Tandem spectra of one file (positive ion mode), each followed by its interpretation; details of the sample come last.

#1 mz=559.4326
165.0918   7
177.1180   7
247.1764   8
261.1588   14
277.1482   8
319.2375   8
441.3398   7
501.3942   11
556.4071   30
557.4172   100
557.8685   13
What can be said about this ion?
Candidate ion formulas, none certain: C30H59N2O7+ (score 0.13, explains 85%). Elutes at 480 s.

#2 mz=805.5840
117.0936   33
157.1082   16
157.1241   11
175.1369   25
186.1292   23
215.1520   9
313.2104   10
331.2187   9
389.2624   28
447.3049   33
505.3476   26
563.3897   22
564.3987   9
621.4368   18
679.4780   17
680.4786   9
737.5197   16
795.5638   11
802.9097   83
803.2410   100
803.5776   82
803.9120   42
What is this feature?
Precursor loses C5H8 to 737.5197. Small ions: 157.1241 C9H17O2+. Elutes at 579 s.

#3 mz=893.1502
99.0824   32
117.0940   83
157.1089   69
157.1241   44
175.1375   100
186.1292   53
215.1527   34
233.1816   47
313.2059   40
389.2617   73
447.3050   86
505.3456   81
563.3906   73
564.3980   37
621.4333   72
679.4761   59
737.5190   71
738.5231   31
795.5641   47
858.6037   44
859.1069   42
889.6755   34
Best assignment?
Small ions: 157.1241 C9H17O2+, 99.0824 C6H11O+. Elutes at 618 s.

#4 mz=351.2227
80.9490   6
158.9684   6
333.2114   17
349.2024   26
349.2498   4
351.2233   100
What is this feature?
Precursor loses H2O to 333.2114. Candidate ion formulas, none certain: C17H35O5S+ (score 0.18, explains 57%). Elutes at 626 s.

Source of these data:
Sample origin: Homo sapiens
Instrument: impact
Method: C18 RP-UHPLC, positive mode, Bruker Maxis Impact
Material: Stool
Data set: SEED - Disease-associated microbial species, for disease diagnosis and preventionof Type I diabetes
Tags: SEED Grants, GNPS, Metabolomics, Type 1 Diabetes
